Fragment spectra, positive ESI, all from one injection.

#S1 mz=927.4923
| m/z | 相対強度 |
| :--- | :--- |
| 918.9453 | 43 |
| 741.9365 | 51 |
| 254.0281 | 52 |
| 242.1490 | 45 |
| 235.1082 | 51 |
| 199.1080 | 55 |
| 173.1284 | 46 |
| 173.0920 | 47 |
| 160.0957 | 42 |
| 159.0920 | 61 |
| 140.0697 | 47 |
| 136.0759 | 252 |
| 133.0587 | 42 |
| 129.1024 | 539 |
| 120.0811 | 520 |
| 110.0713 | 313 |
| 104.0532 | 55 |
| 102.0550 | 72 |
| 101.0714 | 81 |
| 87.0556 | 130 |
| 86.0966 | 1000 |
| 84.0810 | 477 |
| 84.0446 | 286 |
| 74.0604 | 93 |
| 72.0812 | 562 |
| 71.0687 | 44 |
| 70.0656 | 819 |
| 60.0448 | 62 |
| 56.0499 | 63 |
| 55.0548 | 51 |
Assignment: Low-mass fragments fit 159.0920 C10H11N2+, 136.0759 C8H10NO+, 129.1024 C6H13N2O+, 120.0811 C8H10N+, 110.0713 C5H8N3+, 102.0550 C4H8NO2+, 101.0714 C4H9N2O+, 87.0556 C3H7N2O+, 86.0966 C5H12N+, 84.0810 C5H10N+, 84.0446 C4H6NO+, 74.0604 C3H8NO+, 72.0812 C4H10N+, 70.0656 C4H8N+, 60.0448 C2H6NO+, 56.0499 C3H6N+, 55.0548 C4H7+. Often a marker: 136.0759 (tyrosine immonium), 120.0811 (phenylalanine immonium), 110.0713 (histidine immonium); isomers are possible. Elutes at 248 s.

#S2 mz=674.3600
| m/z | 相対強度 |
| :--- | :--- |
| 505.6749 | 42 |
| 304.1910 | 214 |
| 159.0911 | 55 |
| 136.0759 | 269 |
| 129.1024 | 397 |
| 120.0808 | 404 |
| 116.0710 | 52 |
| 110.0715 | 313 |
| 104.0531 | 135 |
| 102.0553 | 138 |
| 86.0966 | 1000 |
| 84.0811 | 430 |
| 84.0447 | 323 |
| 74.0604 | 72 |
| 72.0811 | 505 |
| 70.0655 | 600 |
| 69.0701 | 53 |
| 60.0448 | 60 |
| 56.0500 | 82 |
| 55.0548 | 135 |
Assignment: Low-mass fragments fit 136.0759 C8H10NO+, 129.1024 C6H13N2O+, 120.0808 C8H10N+, 116.0710 C5H10NO2+, 110.0715 C5H8N3+, 102.0553 C4H8NO2+, 86.0966 C5H12N+, 84.0811 C5H10N+, 84.0447 C4H6NO+, 74.0604 C3H8NO+, 72.0811 C4H10N+, 70.0655 C4H8N+, 69.0701 C5H9+, 60.0448 C2H6NO+, 56.0500 C3H6N+, 55.0548 C4H7+. Often a marker: 136.0759 (tyrosine immonium), 120.0808 (phenylalanine immonium), 110.0715 (histidine immonium); isomers are possible. Elutes at 262 s.

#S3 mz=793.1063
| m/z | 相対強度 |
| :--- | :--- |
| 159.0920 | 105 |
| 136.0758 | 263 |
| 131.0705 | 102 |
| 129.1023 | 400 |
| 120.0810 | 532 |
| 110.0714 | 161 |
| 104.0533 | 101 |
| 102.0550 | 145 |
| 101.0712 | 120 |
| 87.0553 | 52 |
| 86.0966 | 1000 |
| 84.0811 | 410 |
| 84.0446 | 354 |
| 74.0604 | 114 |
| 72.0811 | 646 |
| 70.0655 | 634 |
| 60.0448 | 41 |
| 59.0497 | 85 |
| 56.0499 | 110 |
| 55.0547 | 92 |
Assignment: Low-mass fragments fit 159.0920 C10H11N2+, 136.0758 C8H10NO+, 131.0705 C6H11O3+, 129.1023 C6H13N2O+, 120.0810 C8H10N+, 110.0714 C5H8N3+, 102.0550 C4H8NO2+, 101.0712 C4H9N2O+, 87.0553 C3H7N2O+, 86.0966 C5H12N+, 84.0811 C5H10N+, 84.0446 C4H6NO+, 74.0604 C3H8NO+, 72.0811 C4H10N+, 70.0655 C4H8N+, 59.0497 C3H7O+, 56.0499 C3H6N+, 55.0547 C4H7+. Often a marker: 136.0758 (tyrosine immonium), 120.0810 (phenylalanine immonium), 110.0714 (histidine immonium); isomers are possible. Elutes at 305 s.

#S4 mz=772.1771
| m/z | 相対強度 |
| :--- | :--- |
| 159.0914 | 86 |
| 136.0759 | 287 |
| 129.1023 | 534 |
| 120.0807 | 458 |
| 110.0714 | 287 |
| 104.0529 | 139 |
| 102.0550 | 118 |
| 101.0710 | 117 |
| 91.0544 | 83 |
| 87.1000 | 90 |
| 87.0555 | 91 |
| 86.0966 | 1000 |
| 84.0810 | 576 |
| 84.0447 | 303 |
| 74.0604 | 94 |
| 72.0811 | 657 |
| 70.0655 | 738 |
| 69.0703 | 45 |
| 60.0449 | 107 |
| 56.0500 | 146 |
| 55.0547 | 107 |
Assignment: Low-mass fragments fit 159.0914 C10H11N2+, 136.0759 C8H10NO+, 129.1023 C6H13N2O+, 120.0807 C8H10N+, 110.0714 C5H8N3+, 102.0550 C4H8NO2+, 101.0710 C4H9N2O+, 91.0544 C7H7+, 87.0555 C3H7N2O+, 86.0966 C5H12N+, 84.0810 C5H10N+, 84.0447 C4H6NO+, 74.0604 C3H8NO+, 72.0811 C4H10N+, 70.0655 C4H8N+, 60.0449 C2H6NO+, 56.0500 C3H6N+, 55.0547 C4H7+. Often a marker: 136.0759 (tyrosine immonium), 120.0807 (phenylalanine immonium), 110.0714 (histidine immonium); isomers are possible. Elutes at 288 s.

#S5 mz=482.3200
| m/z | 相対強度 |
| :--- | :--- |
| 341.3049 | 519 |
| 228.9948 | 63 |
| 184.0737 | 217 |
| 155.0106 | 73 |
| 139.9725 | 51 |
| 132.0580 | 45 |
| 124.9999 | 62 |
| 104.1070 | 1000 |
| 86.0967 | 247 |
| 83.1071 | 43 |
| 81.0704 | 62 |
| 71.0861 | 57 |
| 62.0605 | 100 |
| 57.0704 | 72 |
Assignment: Low-mass fragments fit 104.1070 C5H14NO+, 86.0967 C5H12N+, 81.0704 C6H9+, 71.0861 C5H11+, 62.0605 C2H8NO+, 57.0704 C4H9+. Often a marker: 104.1070 (choline); isomers are possible. Elutes at 423 s.

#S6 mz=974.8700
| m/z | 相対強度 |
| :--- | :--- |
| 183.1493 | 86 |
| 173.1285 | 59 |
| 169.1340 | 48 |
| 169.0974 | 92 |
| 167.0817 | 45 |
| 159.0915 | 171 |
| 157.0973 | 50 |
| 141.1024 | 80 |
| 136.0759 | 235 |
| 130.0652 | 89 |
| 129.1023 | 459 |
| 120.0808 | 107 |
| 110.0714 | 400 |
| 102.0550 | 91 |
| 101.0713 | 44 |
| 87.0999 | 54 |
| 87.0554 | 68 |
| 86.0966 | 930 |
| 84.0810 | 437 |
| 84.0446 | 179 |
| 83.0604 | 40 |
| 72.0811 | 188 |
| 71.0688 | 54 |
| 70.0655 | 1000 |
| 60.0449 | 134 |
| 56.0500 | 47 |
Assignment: Low-mass fragments fit 169.0974 C8H13N2O2+, 159.0915 C10H11N2+, 157.0973 C7H13N2O2+, 141.1024 C7H13N2O+, 136.0759 C8H10NO+, 130.0652 C9H8N+, 129.1023 C6H13N2O+, 120.0808 C8H10N+, 110.0714 C5H8N3+, 102.0550 C4H8NO2+, 87.0554 C3H7N2O+, 86.0966 C5H12N+, 84.0810 C5H10N+, 84.0446 C4H6NO+, 72.0811 C4H10N+, 70.0655 C4H8N+, 60.0449 C2H6NO+. Often a marker: 159.0915 (tryptophan immonium), 136.0759 (tyrosine immonium), 110.0714 (histidine immonium); isomers are possible. Elutes at 269 s.

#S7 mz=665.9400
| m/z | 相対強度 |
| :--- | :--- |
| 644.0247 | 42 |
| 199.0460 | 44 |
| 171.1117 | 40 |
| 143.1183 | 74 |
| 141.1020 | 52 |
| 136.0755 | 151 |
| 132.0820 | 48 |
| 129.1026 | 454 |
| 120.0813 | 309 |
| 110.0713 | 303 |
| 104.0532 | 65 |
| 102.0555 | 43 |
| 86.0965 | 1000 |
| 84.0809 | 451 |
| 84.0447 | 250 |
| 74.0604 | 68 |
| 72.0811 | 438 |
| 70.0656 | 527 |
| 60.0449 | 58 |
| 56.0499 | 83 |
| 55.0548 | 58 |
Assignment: Low-mass fragments fit 143.1183 C7H15N2O+, 129.1026 C6H13N2O+, 120.0813 C8H10N+, 110.0713 C5H8N3+, 86.0965 C5H12N+, 84.0809 C5H10N+, 84.0447 C4H6NO+, 74.0604 C3H8NO+, 72.0811 C4H10N+, 70.0656 C4H8N+, 60.0449 C2H6NO+, 56.0499 C3H6N+, 55.0548 C4H7+. Often a marker: 120.0813 (phenylalanine immonium), 110.0713 (histidine immonium), 86.0965 (leucine or isoleucine immonium); isomers are possible. Elutes at 264 s.

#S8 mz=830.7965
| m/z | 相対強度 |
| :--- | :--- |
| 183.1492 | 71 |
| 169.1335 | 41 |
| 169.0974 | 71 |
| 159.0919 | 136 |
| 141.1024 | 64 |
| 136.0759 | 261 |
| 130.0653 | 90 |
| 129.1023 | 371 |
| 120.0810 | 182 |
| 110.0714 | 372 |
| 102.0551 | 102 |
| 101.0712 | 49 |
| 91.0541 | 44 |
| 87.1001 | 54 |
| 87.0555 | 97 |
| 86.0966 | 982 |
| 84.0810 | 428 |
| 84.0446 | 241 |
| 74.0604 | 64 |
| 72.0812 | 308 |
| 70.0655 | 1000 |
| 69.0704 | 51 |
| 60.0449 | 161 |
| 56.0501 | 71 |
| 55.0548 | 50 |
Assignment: Low-mass fragments fit 169.0974 C8H13N2O2+, 159.0919 C10H11N2+, 141.1024 C7H13N2O+, 136.0759 C8H10NO+, 130.0653 C9H8N+, 129.1023 C6H13N2O+, 120.0810 C8H10N+, 110.0714 C5H8N3+, 102.0551 C4H8NO2+, 87.0555 C3H7N2O+, 86.0966 C5H12N+, 84.0810 C5H10N+, 84.0446 C4H6NO+, 74.0604 C3H8NO+, 72.0812 C4H10N+, 70.0655 C4H8N+, 69.0704 C5H9+, 60.0449 C2H6NO+, 56.0501 C3H6N+. Often a marker: 136.0759 (tyrosine immonium), 120.0810 (phenylalanine immonium), 110.0714 (histidine immonium); isomers are possible. Elutes at 275 s.

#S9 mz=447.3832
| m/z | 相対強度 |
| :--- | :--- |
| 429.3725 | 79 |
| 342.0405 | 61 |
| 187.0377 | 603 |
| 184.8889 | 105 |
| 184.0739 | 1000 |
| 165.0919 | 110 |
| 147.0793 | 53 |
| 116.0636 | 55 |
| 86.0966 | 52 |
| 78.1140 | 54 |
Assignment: Low-mass fragments fit 165.0919 C10H13O2+, 86.0966 C5H12N+. Elutes at 530 s.

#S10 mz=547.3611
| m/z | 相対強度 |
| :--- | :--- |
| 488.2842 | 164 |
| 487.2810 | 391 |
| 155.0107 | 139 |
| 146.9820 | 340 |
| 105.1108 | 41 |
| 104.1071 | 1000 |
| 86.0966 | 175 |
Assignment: Low-mass fragments fit 104.1071 C5H14NO+, 86.0966 C5H12N+. Often a marker: 104.1071 (choline), 86.0966 (leucine or isoleucine immonium); isomers are possible. Elutes at 468 s.

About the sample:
Source: Mus musculus
Acquired on: Q Exactive
Study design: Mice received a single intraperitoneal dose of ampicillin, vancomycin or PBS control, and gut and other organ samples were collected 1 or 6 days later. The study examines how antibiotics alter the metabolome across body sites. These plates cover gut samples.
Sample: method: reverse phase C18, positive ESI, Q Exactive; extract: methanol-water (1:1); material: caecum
Dataset: ABX 3D Mouse Plates 1-16
MassIVE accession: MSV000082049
